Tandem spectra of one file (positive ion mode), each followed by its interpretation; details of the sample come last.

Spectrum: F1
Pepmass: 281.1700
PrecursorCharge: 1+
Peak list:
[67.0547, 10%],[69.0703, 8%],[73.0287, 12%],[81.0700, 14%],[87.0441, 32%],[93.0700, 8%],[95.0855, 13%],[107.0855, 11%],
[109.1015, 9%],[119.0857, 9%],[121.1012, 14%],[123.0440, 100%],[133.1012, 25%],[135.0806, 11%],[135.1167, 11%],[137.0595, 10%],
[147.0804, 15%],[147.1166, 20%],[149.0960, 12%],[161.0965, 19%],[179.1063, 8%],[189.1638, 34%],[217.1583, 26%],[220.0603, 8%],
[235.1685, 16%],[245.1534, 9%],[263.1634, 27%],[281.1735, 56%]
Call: Low-mass fragments fit 135.1167 C10H15+, 135.0806 C9H11O+, 133.1012 C10H13+, 121.1012 C9H13+, 119.0857 C9H11+, 109.1015 C8H13+, 107.0855 C8H11+, 95.0855 C7H11+, 93.0700 C7H9+, 87.0441 C4H7O2+, 81.0700 C6H9+, 73.0287 C3H5O2+, 69.0703 C5H9+, 67.0547 C5H7+. RT = 201 s

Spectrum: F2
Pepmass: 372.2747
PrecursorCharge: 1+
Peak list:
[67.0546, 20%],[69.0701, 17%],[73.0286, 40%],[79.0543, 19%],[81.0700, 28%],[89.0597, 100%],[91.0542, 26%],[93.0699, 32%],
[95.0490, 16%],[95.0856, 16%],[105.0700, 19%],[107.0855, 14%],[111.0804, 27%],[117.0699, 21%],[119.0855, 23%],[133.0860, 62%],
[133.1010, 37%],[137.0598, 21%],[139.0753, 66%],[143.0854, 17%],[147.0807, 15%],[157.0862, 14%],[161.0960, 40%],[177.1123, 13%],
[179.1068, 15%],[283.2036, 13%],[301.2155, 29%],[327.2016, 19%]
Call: C20H38NO5+; most likely C20H34O5 as [M+NH4]+. No structure assigned. Estimated probability 0.83. RT = 202 s.
Peak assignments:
- 67.0546 C5H7+
- 69.0701 C5H9+
- 73.0286 C3H5O2+
- 79.0543 C6H7+
- 81.0700 C6H9+
- 91.0542 C7H7+
- 93.0699 C7H9+
- 95.0490 C6H7O+
- 95.0856 C7H11+
- 105.0700 C8H9+
- 107.0855 C8H11+
- 111.0804 C7H11O+
- 117.0699 C9H9+
- 119.0855 C9H11+
- 133.1010 C10H13+
- 137.0598 C8H9O2+
- 139.0753 C8H11O2+
- 143.0854 C11H11+
- 147.0807 C10H11O+
- 157.0862 C8H13O3+
- 161.0960 C11H13O+
- 179.1068 C11H15O2+
- 301.2155 C20H29O2+ loss of H9NO3

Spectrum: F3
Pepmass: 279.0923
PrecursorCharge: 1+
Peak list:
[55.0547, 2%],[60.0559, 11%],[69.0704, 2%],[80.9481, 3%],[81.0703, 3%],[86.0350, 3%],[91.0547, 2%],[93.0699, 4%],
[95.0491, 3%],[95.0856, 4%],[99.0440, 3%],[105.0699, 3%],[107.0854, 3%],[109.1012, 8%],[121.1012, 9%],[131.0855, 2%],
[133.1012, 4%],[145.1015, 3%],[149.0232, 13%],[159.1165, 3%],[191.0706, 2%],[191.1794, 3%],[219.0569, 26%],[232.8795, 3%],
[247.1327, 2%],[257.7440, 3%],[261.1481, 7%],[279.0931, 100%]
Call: Tentative composition C18H16OP+. This scan alone may not settle the call. RT = 203 s

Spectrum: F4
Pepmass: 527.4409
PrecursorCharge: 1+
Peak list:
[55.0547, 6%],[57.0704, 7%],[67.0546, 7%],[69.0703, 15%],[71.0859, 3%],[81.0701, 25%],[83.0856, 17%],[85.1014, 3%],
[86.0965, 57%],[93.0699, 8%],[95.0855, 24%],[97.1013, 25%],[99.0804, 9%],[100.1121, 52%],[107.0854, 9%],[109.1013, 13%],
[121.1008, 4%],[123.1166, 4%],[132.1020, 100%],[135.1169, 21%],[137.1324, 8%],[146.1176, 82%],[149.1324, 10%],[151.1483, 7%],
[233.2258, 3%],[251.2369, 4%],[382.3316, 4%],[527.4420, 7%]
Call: Candidate ion formulas, none certain: C30H59N2O5+ 0.78. Under C30H59N2O5+: peaks explained: 151.1483 C11H19+, 149.1324 C11H17+, 146.1176 C7H16NO2+, 137.1324 C10H17+, 135.1169 C10H15+, 132.1020 C6H14NO2+, 109.1013 C8H13+, 107.0854 C8H11+, 100.1121 C6H14N+, 99.0804 C6H11O+, 97.1013 C7H13+, 95.0855 C7H11+, 93.0699 C7H9+, 86.0965 C5H12N+, 83.0856 C6H11+, 81.0701 C6H9+, 69.0703 C5H9+, 67.0546 C5H7+, 57.0704 C4H9+, 55.0547 C4H7+. RT = 203 s

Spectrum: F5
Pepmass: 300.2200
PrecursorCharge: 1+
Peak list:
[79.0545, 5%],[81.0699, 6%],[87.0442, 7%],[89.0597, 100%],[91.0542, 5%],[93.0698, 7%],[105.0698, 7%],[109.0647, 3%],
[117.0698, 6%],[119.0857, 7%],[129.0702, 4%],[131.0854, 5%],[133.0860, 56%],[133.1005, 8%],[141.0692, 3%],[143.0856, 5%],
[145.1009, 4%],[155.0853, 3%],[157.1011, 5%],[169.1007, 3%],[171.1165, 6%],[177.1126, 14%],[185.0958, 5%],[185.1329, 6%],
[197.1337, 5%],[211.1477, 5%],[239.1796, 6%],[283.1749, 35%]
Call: Low-mass fragments fit 93.0698 C7H9+, 89.0597 C4H9O2+, 87.0442 C4H7O2+, 81.0699 C6H9+. Possible markers: 89.0597 (polyethylene glycol unit). RT = 203 s

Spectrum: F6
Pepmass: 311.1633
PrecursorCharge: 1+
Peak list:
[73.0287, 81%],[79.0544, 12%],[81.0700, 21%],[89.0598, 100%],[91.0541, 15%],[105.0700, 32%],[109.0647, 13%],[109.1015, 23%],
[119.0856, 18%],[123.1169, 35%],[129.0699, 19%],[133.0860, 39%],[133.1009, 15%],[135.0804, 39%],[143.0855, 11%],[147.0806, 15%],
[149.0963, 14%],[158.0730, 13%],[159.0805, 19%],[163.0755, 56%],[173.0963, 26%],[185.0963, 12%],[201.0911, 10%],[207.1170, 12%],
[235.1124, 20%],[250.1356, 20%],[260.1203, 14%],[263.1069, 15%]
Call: Tentative composition C20H23O3+. Estimated probability 0.70. RT = 204 s.
Peak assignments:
- 73.0287 C3H5O2+
- 79.0544 C6H7+
- 81.0700 C6H9+
- 91.0541 C7H7+
- 105.0700 C8H9+
- 109.0647 C7H9O+
- 109.1015 C8H13+
- 119.0856 C9H11+
- 123.1169 C9H15+
- 129.0699 C10H9+
- 133.1009 C10H13+
- 135.0804 C9H11O+
- 143.0855 C11H11+
- 147.0806 C10H11O+
- 149.0963 C10H13O+
- 158.0730 C11H10O+•
- 159.0805 C11H11O+
- 163.0755 C10H11O2+
- 173.0963 C12H13O+
- 185.0963 C13H13O+
- 201.0911 C13H13O2+
- 207.1170 C16H15+
- 235.1124 C17H15O+ loss of C3H8O2
- 250.1356 C18H18O+•
- 260.1203 C19H16O+•
- 263.1069 C18H15O2+ loss of C2H8O

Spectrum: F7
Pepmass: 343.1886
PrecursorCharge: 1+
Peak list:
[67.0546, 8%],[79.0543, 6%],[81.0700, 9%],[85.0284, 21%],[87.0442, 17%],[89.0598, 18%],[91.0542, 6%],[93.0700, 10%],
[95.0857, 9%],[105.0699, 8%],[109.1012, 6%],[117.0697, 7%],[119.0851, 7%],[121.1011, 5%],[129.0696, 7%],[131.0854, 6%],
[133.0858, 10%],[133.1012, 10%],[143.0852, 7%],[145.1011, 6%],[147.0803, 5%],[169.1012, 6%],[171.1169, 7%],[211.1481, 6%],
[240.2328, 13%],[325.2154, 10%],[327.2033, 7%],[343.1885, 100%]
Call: Tentative composition C21H27O4+. This scan alone may not settle the call. Estimated probability 0.87. RT = 206 s.
Peak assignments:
- 67.0546 C5H7+
- 79.0543 C6H7+
- 81.0700 C6H9+
- 85.0284 C4H5O2+
- 87.0442 C4H7O2+
- 91.0542 C7H7+
- 93.0700 C7H9+
- 95.0857 C7H11+
- 105.0699 C8H9+
- 109.1012 C8H13+
- 117.0697 C9H9+
- 119.0851 C9H11+
- 121.1011 C9H13+
- 129.0696 C10H9+
- 131.0854 C10H11+
- 133.1012 C10H13+
- 143.0852 C11H11+
- 145.1011 C11H13+
- 147.0803 C10H11O+
- 169.1012 C13H13+
- 171.1169 C13H15+
- 211.1481 C16H19+
- 343.1885 precursor

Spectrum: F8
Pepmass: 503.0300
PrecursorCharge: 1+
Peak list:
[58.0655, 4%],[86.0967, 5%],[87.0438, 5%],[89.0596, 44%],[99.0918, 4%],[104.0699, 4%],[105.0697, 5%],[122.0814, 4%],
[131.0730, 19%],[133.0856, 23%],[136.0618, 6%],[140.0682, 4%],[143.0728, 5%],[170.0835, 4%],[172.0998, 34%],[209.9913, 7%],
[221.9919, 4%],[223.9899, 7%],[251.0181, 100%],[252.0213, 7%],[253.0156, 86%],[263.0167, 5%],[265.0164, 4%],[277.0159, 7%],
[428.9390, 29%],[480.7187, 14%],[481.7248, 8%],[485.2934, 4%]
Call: Low-mass fragments fit 105.0697 C8H9+, 89.0596 C4H9O2+. Possible markers: 89.0596 (polyethylene glycol unit). RT = 206 s

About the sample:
Source given for the study: environmental samples
Acquired on: Q Exactive
Preparation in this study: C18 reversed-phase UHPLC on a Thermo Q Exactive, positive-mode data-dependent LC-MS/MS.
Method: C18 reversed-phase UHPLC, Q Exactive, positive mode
Project: EMP 500 Metabolomics
